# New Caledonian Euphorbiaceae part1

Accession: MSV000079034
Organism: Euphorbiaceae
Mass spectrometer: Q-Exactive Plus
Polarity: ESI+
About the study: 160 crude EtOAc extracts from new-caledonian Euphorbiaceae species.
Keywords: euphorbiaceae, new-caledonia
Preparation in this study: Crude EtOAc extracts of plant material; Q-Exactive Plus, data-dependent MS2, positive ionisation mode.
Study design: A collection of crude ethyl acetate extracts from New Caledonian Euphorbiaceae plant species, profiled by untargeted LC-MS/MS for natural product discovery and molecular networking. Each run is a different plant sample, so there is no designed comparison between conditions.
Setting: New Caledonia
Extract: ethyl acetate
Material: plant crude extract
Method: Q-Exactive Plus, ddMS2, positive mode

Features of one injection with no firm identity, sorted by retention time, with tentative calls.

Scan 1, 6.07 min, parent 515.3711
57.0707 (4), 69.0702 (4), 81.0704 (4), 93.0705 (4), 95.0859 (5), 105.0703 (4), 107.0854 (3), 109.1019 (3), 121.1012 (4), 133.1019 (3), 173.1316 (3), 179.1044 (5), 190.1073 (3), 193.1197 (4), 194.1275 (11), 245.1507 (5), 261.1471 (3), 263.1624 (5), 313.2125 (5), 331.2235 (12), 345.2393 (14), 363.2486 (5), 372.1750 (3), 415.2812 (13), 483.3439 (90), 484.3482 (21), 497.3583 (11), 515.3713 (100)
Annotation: By mass alone: 95.0859 C7H11+. Formula: undetermined. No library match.

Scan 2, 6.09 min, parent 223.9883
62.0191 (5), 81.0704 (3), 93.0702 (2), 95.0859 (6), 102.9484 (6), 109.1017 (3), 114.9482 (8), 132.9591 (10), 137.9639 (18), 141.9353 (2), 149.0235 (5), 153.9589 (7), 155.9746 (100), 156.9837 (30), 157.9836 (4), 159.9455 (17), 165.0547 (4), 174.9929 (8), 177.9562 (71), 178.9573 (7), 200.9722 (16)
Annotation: Likely inorganic or metal-containing ion. Estimated probability 0.80.

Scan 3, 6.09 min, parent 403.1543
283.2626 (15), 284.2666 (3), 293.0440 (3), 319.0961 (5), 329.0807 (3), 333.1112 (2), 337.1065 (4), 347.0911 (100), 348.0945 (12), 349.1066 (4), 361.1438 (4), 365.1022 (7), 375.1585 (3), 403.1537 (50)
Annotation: Formula: undetermined. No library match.

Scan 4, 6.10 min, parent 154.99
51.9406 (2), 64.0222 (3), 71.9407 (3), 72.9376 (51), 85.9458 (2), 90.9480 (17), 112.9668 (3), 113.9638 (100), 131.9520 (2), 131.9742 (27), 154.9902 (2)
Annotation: Likely inorganic or metal-containing ion. Estimated probability 0.80.

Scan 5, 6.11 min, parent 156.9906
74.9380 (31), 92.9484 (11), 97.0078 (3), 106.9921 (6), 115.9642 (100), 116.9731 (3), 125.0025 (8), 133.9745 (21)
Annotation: Likely inorganic or metal-containing ion. Estimated probability 0.80.

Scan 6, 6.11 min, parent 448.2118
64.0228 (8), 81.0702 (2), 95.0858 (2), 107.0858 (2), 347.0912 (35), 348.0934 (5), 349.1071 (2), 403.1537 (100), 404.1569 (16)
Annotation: Formula: undetermined. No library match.

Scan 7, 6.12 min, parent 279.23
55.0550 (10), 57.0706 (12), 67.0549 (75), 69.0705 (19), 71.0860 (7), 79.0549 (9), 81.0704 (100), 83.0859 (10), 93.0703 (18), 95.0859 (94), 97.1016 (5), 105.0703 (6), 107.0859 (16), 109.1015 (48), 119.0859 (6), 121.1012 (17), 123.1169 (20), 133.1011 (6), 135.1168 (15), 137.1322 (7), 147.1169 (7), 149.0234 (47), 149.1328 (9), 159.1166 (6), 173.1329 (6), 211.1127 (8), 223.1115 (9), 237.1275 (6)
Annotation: By mass alone: 137.1322 C10H17+, 123.1169 C9H15+, 97.1016 C7H13+, 83.0859 C6H11+, 79.0549 C6H7+, 71.0860 C5H11+, 69.0705 C5H9+, 67.0549 C5H7+. Formula: undetermined. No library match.

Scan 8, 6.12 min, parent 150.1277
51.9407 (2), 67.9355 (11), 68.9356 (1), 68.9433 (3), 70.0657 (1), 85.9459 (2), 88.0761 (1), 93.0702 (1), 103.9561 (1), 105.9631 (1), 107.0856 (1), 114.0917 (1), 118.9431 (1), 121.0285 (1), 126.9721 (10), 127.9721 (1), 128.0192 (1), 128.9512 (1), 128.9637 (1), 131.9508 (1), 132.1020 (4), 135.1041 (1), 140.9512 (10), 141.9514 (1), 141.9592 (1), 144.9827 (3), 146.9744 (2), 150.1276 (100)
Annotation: By mass alone: 93.0702 C7H9+, 70.0657 C4H8N+. Formula: undetermined. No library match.

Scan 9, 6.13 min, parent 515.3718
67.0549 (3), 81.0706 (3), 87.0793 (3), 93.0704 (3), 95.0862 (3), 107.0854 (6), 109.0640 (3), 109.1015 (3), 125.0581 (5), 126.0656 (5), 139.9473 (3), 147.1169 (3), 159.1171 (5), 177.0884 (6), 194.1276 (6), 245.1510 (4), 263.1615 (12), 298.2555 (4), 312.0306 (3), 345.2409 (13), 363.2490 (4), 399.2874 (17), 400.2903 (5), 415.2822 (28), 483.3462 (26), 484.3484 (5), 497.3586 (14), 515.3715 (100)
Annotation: By mass alone: 159.1171 C12H15+, 109.1015 C8H13+, 107.0854 C8H11+, 95.0862 C7H11+, 93.0704 C7H9+, 67.0549 C5H7+. Formula: undetermined. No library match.

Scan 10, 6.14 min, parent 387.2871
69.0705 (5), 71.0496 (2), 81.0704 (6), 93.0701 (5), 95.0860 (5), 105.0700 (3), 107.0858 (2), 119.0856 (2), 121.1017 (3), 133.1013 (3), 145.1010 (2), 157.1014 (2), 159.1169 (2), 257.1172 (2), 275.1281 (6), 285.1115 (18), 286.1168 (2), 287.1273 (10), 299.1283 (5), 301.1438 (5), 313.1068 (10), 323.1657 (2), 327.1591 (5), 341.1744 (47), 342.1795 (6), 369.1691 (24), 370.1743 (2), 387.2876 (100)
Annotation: By mass alone: 159.1169 C12H15+, 107.0858 C8H11+, 105.0700 C8H9+, 95.0860 C7H11+, 93.0701 C7H9+, 81.0704 C6H9+, 69.0705 C5H9+. Formula: undetermined. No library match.

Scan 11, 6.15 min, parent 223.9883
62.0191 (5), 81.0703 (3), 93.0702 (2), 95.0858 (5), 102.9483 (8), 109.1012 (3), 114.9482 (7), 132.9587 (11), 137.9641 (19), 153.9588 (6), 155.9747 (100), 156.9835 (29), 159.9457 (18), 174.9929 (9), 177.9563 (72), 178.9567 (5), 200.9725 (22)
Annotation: Likely inorganic or metal-containing ion. Estimated probability 0.80.

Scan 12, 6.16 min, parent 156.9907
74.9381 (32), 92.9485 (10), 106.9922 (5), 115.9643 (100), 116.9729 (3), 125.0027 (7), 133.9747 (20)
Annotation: Likely inorganic or metal-containing ion. Estimated probability 0.80.

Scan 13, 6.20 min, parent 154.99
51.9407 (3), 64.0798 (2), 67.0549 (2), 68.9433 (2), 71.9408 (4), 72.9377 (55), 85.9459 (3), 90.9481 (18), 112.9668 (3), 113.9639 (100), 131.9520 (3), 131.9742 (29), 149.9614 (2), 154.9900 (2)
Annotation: Likely inorganic or metal-containing ion. Estimated probability 0.80.

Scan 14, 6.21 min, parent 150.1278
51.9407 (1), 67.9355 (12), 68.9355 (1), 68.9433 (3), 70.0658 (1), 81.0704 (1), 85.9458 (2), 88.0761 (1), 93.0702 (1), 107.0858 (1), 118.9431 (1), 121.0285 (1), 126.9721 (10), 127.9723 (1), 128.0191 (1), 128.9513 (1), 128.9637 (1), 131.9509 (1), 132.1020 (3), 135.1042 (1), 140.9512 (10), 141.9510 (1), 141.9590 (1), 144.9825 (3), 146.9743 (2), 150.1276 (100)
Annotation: By mass alone: 107.0858 C8H11+, 93.0702 C7H9+. Formula: undetermined. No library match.

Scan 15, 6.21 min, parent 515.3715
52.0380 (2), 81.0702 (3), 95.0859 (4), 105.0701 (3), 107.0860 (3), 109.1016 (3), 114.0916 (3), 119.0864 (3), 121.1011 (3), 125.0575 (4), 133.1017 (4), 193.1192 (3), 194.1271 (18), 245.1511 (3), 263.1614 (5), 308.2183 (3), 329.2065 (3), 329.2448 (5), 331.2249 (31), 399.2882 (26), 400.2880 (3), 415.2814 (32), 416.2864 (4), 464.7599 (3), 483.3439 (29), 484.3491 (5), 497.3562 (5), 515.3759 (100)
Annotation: By mass alone: 114.0916 C6H12NO+, 109.1016 C8H13+, 107.0860 C8H11+, 105.0701 C8H9+, 95.0859 C7H11+, 81.0702 C6H9+. Formula: undetermined. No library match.

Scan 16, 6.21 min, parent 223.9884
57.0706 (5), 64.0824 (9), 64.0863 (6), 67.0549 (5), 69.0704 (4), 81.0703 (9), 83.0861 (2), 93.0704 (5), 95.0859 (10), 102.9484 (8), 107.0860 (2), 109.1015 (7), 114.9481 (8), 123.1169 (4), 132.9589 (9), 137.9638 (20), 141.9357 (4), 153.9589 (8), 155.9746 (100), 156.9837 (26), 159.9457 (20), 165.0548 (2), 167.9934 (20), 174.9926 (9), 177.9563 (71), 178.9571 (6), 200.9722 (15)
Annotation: Likely inorganic or metal-containing ion. Estimated probability 0.80.

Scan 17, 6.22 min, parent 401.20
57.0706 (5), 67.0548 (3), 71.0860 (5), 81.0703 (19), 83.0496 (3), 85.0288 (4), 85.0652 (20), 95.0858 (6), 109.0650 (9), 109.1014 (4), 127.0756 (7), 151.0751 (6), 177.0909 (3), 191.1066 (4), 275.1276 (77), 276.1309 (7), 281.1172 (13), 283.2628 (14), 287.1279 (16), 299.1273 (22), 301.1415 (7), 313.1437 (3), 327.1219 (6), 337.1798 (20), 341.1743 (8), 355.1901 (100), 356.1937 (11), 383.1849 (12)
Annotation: By mass alone: 127.0756 C7H11O2+, 109.0650 C7H9O+, 95.0858 C7H11+, 85.0652 C5H9O+, 81.0703 C6H9+, 71.0860 C5H11+, 57.0706 C4H9+. Formula: undetermined. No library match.

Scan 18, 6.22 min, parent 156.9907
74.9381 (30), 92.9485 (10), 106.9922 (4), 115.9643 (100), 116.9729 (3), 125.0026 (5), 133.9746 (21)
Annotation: Likely inorganic or metal-containing ion. Estimated probability 0.80.

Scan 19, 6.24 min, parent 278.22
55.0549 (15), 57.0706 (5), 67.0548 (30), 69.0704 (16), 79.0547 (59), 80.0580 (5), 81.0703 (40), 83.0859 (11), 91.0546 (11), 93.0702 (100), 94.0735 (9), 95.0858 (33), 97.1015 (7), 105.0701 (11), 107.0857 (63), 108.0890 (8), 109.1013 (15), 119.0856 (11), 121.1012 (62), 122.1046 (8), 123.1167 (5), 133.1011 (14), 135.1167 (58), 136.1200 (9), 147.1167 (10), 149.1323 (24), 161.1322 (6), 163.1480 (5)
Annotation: Ion formula probably C18H29O2+. The selected precursor is its M+1 isotope peak. Estimated probability 0.74.
